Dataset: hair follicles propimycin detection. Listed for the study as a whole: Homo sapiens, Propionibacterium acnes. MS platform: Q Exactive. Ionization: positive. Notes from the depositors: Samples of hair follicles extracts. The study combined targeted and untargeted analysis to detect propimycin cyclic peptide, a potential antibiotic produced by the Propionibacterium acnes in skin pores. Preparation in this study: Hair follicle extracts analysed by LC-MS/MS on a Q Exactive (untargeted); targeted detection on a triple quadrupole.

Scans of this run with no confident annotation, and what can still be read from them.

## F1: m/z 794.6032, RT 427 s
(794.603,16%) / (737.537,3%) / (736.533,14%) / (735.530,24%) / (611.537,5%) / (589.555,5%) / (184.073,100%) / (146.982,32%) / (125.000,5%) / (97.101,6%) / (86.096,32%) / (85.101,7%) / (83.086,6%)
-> The ion is C44H86NNaO7P+. Class: Glycerophospholipids. A better scan would help confirm this. Confidence 0.91.
Peak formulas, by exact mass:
- m/z 83.086 C6H11+
- m/z 85.101 C6H13+
- m/z 86.096 C5H12N+
- m/z 97.101 C7H13+
- m/z 146.982 C2H5NaO4P+
- m/z 735.530 C41H77NaO7P+
- m/z 794.603 precursor

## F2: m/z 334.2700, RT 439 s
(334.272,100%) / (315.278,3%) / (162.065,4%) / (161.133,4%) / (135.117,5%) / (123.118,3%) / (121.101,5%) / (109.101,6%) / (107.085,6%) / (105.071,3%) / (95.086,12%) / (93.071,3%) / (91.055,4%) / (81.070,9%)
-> Tentative composition C19H37NNaO2+. This ion alone may not settle the call. Confidence 0.78.
Peak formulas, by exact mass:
- m/z 81.070 C6H9+
- m/z 91.055 C7H7+
- m/z 93.071 C7H9+
- m/z 95.086 C7H11+
- m/z 105.071 C8H9+
- m/z 107.085 C8H11+
- m/z 109.101 C8H13+
- m/z 135.117 C10H15+
- m/z 161.133 C12H17+
- m/z 334.272 precursor

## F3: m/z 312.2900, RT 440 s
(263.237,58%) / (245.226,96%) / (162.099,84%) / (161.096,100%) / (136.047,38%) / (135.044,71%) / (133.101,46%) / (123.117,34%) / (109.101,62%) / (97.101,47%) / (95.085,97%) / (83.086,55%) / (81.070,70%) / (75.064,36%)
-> Tentative composition C19H38NO2+. Confidence 0.70.
Peak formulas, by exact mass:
- m/z 81.070 C6H9+
- m/z 83.086 C6H11+
- m/z 95.085 C7H11+
- m/z 97.101 C7H13+
- m/z 109.101 C8H13+
- m/z 133.101 C10H13+
- m/z 245.226 C18H29+
- m/z 263.237 C18H31O+

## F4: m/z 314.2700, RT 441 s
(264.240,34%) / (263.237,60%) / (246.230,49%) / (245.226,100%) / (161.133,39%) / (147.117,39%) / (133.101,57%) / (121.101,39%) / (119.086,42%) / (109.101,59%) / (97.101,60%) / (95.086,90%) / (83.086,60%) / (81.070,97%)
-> Tentative composition C18H36NO3+. Confidence 0.84.
Peak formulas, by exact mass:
- m/z 81.070 C6H9+
- m/z 83.086 C6H11+
- m/z 95.086 C7H11+
- m/z 97.101 C7H13+
- m/z 109.101 C8H13+
- m/z 119.086 C9H11+
- m/z 133.101 C10H13+
- m/z 147.117 C11H15+
- m/z 161.133 C12H17+

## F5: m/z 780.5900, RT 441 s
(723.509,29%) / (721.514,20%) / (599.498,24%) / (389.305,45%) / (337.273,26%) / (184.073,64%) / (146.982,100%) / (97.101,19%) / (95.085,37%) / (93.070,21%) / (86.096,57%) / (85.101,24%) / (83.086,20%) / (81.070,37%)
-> Tentative composition C45H83NO7P+. Class: Glycerophospholipids. Confidence 0.83.
Peak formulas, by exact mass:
- m/z 81.070 C6H9+
- m/z 83.086 C6H11+
- m/z 85.101 C6H13+
- m/z 86.096 C5H12N+
- m/z 93.070 C7H9+
- m/z 95.085 C7H11+
- m/z 97.101 C7H13+
- m/z 184.073 C5H15NO4P+
- m/z 337.273 C21H37O3+
- m/z 389.305 C25H41O3+
- m/z 721.514 C42H74O7P+

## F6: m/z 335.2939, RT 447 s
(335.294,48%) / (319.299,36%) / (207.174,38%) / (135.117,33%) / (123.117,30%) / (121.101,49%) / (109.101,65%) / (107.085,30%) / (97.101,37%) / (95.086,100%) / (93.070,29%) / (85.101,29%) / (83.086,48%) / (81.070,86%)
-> Ion C22H39O2+, likely [M+H]+ of C22H38O2; structure open. Confidence 0.75.
Peak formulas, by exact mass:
- m/z 81.070 C6H9+
- m/z 83.086 C6H11+
- m/z 85.101 C6H13+
- m/z 93.070 C7H9+
- m/z 95.086 C7H11+
- m/z 97.101 C7H13+
- m/z 107.085 C8H11+
- m/z 109.101 C8H13+
- m/z 135.117 C10H15+
- m/z 207.174 C14H23O+
- m/z 335.294 precursor

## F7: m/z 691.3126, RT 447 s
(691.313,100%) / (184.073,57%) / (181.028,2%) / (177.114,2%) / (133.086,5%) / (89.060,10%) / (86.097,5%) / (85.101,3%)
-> Fragments with one fitting formula: 89.060 C4H9O2+, 86.097 C5H12N+.

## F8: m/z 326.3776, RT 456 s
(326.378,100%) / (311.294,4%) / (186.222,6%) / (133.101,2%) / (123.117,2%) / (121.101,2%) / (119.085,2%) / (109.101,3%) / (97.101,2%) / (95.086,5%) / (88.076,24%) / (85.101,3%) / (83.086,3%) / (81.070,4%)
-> Tentative composition C22H48N+. A better scan would help confirm this.

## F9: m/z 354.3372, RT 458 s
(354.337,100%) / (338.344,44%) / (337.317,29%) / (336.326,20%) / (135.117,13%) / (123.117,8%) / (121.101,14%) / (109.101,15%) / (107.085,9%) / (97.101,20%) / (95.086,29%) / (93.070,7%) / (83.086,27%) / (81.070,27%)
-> Tentative composition C22H44NO2+. A better scan would help confirm this. Confidence 0.65.
Peak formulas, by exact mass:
- m/z 81.070 C6H9+
- m/z 83.086 C6H11+
- m/z 93.070 C7H9+
- m/z 95.086 C7H11+
- m/z 97.101 C7H13+
- m/z 107.085 C8H11+
- m/z 109.101 C8H13+
- m/z 135.117 C10H15+
- m/z 336.326 C22H42NO+
- m/z 354.337 precursor

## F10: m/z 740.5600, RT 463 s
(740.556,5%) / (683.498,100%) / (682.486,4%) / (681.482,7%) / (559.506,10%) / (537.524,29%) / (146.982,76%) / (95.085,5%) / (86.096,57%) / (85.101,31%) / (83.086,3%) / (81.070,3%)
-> Fragments with one fitting formula: 86.096 C5H12N+, 85.101 C6H13+. Formula candidates: C40H80NNaO7P+ 0.09.

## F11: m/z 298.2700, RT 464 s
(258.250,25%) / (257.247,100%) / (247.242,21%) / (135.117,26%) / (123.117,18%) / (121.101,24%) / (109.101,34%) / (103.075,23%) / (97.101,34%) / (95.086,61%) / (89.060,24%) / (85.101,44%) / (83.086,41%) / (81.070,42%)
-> Fragments with one fitting formula: 97.101 C7H13+, 95.086 C7H11+, 89.060 C4H9O2+, 85.101 C6H13+, 83.086 C6H11+, 81.070 C6H9+.

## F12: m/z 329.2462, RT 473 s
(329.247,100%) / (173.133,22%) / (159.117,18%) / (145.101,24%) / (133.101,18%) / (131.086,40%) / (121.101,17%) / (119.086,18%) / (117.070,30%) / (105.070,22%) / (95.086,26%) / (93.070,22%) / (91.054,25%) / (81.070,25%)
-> Probably FA 22:5;O, C22H34O3, as [M+H-H2O]+. Confidence 0.83.
Peak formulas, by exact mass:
- m/z 81.070 C6H9+
- m/z 91.054 C7H7+
- m/z 93.070 C7H9+
- m/z 95.086 C7H11+
- m/z 105.070 C8H9+
- m/z 117.070 C9H9+
- m/z 119.086 C9H11+
- m/z 131.086 C10H11+
- m/z 133.101 C10H13+
- m/z 145.101 C11H13+
- m/z 159.117 C12H15+
- m/z 173.133 C13H17+
- m/z 329.247 precursor

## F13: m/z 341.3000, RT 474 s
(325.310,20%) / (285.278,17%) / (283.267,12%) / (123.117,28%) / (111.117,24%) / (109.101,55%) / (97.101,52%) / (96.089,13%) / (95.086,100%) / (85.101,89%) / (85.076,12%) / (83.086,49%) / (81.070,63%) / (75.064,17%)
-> Fragments with one fitting formula: 111.117 C8H15+, 109.101 C8H13+, 97.101 C7H13+, 95.086 C7H11+, 85.101 C6H13+, 85.076 C4H9N2+, 83.086 C6H11+, 81.070 C6H9+.

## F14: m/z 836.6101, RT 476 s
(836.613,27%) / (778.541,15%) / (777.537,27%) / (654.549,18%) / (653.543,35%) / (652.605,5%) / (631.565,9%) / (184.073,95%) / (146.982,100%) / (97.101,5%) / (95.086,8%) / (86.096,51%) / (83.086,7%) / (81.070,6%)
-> Tentative composition C46H88NNaO8P+. Class: Glycerophospholipids. Confidence 0.88.
Peak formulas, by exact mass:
- m/z 81.070 C6H9+
- m/z 83.086 C6H11+
- m/z 86.096 C5H12N+
- m/z 95.086 C7H11+
- m/z 97.101 C7H13+
- m/z 146.982 C2H5NaO4P+
- m/z 777.537 C43H79NaO8P+
- m/z 836.613 precursor

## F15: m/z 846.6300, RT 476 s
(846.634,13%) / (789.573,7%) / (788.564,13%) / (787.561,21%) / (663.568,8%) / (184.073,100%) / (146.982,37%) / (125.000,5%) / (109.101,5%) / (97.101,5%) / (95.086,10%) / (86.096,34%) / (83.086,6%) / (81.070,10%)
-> Tentative composition C48H90NNaO7P+. Class: Glycerophospholipids. Confidence 0.77.
Peak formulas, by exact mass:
- m/z 81.070 C6H9+
- m/z 83.086 C6H11+
- m/z 86.096 C5H12N+
- m/z 95.086 C7H11+
- m/z 97.101 C7H13+
- m/z 109.101 C8H13+
- m/z 146.982 C2H5NaO4P+
- m/z 787.561 C45H81NaO7P+
- m/z 788.564 C45H82NaO7P+•
- m/z 789.573 C45H83NaO7P+
- m/z 846.634 precursor

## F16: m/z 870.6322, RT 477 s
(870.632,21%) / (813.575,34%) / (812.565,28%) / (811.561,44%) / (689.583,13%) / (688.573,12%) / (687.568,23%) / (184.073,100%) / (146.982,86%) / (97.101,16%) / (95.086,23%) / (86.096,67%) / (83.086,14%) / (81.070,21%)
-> Losses from the precursor: C3H9N to 811.561. Fragments with one fitting formula: 97.101 C7H13+, 95.086 C7H11+, 86.096 C5H12N+, 83.086 C6H11+, 81.070 C6H9+.

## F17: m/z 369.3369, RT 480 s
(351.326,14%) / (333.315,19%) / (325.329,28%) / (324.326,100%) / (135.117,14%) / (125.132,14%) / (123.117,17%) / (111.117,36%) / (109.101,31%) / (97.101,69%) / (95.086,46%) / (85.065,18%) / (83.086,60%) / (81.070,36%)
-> The ion is C23H45O3+. Confidence 0.98.
Peak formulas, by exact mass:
- m/z 81.070 C6H9+
- m/z 83.086 C6H11+
- m/z 85.065 C5H9O+
- m/z 95.086 C7H11+
- m/z 97.101 C7H13+
- m/z 109.101 C8H13+
- m/z 111.117 C8H15+
- m/z 125.132 C9H17+
- m/z 135.117 C10H15+
- m/z 333.315 C23H41O+
- m/z 351.326 C23H43O2+

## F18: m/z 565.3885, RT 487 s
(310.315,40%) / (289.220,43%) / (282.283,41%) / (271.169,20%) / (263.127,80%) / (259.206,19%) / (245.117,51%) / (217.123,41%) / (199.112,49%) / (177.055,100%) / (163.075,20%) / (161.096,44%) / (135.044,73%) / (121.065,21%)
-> Tentative composition C36H53O5+. Confidence 0.54.
Peak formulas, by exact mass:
- m/z 121.065 C8H9O+
- m/z 135.044 C8H7O2+
- m/z 161.096 C11H13O+
- m/z 163.075 C10H11O2+
- m/z 177.055 C10H9O3+
- m/z 199.112 C14H15O+
- m/z 217.123 C14H17O2+
- m/z 245.117 C15H17O3+
- m/z 259.206 C18H27O+
- m/z 263.127 C15H19O4+
- m/z 271.169 C18H23O2+

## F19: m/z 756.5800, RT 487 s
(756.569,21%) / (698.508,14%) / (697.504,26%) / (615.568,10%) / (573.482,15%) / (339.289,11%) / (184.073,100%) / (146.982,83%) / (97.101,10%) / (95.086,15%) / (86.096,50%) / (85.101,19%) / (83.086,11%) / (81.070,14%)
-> Losses from the precursor: C3H9N to 697.504. Fragments with one fitting formula: 97.101 C7H13+, 95.086 C7H11+, 86.096 C5H12N+, 85.101 C6H13+, 83.086 C6H11+, 81.070 C6H9+.

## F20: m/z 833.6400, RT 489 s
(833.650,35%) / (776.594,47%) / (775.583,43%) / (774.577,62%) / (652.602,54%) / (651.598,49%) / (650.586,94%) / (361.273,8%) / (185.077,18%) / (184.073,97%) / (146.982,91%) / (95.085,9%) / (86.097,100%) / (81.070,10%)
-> Fragments with one fitting formula: 95.085 C7H11+, 86.097 C5H12N+, 81.070 C6H9+.

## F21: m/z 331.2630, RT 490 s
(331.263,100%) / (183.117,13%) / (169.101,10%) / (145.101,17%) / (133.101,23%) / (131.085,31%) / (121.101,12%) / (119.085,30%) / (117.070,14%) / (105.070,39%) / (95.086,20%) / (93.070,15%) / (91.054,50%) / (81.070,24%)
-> Ion C22H35O2+, likely [M+H]+ of C22H34O2; structure open. Class: Fatty Acyls. Confidence 0.81.
Peak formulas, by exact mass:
- m/z 81.070 C6H9+
- m/z 91.054 C7H7+
- m/z 93.070 C7H9+
- m/z 95.086 C7H11+
- m/z 105.070 C8H9+
- m/z 117.070 C9H9+
- m/z 119.085 C9H11+
- m/z 131.085 C10H11+
- m/z 133.101 C10H13+
- m/z 145.101 C11H13+
- m/z 169.101 C13H13+
- m/z 331.263 precursor

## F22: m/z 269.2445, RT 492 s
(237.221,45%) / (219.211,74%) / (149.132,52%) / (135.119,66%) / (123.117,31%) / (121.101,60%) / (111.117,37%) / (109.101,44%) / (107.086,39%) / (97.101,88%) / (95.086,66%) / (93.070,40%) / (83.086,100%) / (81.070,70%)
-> Unknown.

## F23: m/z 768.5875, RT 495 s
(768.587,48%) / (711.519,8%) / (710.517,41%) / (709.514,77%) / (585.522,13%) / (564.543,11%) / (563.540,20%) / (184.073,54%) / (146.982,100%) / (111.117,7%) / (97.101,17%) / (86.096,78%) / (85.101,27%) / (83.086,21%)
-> Ion C42H84NNaO7P+, likely [M+Na]+ of C42H84NO7P; structure open. Class: Glycerophospholipids. Confidence 0.74.
Peak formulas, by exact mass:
- m/z 83.086 C6H11+
- m/z 85.101 C6H13+
- m/z 86.096 C5H12N+
- m/z 97.101 C7H13+
- m/z 111.117 C8H15+
- m/z 146.982 C2H5NaO4P+
- m/z 709.514 C39H75NaO7P+
- m/z 768.587 precursor

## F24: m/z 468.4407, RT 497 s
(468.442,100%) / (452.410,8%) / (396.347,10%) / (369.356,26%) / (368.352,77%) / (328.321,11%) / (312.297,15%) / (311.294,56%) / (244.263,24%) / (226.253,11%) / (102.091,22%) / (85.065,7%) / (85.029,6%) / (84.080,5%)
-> Tentative composition C29H58NO3+. Confidence 0.78.
Chance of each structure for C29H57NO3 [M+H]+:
- CCCCCCCCCCCCCCCCCC(=O)OCCN1C(C)(C)CC(O)CC1(C)C 0.30
- something else 0.70
Peak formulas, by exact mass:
- m/z 84.080 C5H10N+
- m/z 85.029 C4H5O2+
- m/z 85.065 C5H9O+
- m/z 102.091 C5H12NO+
- m/z 226.253 C15H32N+
- m/z 244.263 C15H34NO+
- m/z 311.294 C20H39O2+
- m/z 328.321 C20H42NO2+
- m/z 368.352 C23H46NO2+
- m/z 396.347 C24H46NO3+
- m/z 452.410 C28H54NO3+
- m/z 468.442 precursor

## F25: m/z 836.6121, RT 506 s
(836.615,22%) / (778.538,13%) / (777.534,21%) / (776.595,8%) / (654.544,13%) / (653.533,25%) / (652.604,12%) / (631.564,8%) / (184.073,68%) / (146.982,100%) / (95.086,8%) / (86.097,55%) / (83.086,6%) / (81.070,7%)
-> Ion C46H88NNaO8P+, likely [M+Na]+ of C46H88NO8P; structure open. Class: Glycerophospholipids. A better scan would help confirm this. Confidence 0.77.
Peak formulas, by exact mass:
- m/z 81.070 C6H9+
- m/z 83.086 C6H11+
- m/z 86.097 C5H12N+
- m/z 95.086 C7H11+
- m/z 146.982 C2H5NaO4P+
- m/z 778.538 C42H78NNaO8P+
- m/z 836.615 precursor

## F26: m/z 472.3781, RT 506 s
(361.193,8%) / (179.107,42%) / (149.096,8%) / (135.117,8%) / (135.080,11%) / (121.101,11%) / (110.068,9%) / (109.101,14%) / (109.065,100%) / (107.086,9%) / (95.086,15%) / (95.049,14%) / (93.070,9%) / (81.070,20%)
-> Ion C30H50NO3+, likely [M+NH4]+ of C30H46O3; structure open. Confidence 0.87.
Peak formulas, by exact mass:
- m/z 81.070 C6H9+
- m/z 93.070 C7H9+
- m/z 95.049 C6H7O+
- m/z 95.086 C7H11+
- m/z 107.086 C8H11+
- m/z 109.065 C7H9O+
- m/z 109.101 C8H13+
- m/z 135.080 C9H11O+
- m/z 135.117 C10H15+
- m/z 149.096 C10H13O+
- m/z 179.107 C11H15O2+

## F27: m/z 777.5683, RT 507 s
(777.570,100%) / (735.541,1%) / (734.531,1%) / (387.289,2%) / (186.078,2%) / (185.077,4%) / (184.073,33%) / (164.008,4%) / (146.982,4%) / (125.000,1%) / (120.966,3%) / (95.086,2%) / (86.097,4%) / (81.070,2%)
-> Fragments with one fitting formula: 86.097 C5H12N+, 81.070 C6H9+.

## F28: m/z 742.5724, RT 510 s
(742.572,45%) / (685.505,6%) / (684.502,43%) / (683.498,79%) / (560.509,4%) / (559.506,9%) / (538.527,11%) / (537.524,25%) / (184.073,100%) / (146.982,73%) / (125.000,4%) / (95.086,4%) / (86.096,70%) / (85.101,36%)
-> Probably PC O-34:3, C42H80NO7P, as [M+H]+. Confidence 0.73.
Peak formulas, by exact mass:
- m/z 85.101 C6H13+
- m/z 86.096 C5H12N+
- m/z 95.086 C7H11+
- m/z 125.000 C2H6O4P+
- m/z 184.073 C5H15NO4P+
- m/z 537.524 C35H69O3+
- m/z 559.506 C37H67O3+
- m/z 683.498 C39H72O7P+
- m/z 742.572 precursor

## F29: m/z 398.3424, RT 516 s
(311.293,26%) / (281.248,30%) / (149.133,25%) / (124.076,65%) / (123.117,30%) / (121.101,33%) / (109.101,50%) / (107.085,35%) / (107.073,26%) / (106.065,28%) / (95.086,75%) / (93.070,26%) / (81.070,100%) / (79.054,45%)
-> Tentative composition C27H44NO+. Confidence 0.84.
Chance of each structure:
- Solanidine, CC1CCC2C(C)C3C(CC4C5CC=C6CC(O)CCC6(C)C5CCC43C)N2C1 as [M+H]+ 0.25
- CC(C)CCCC(C)C1CCC2C3CC(=NO)C4=CC(O)CCC4(C)C3CCC12C as [M+H-H2O]+ 0.04
- something else 0.71
Peak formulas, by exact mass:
- m/z 79.054 C6H7+
- m/z 81.070 C6H9+
- m/z 93.070 C7H9+
- m/z 95.086 C7H11+
- m/z 106.065 C7H8N+
- m/z 107.073 C7H9N+•
- m/z 107.085 C8H11+
- m/z 109.101 C8H13+
- m/z 124.076 C7H10NO+
- m/z 149.133 C11H17+
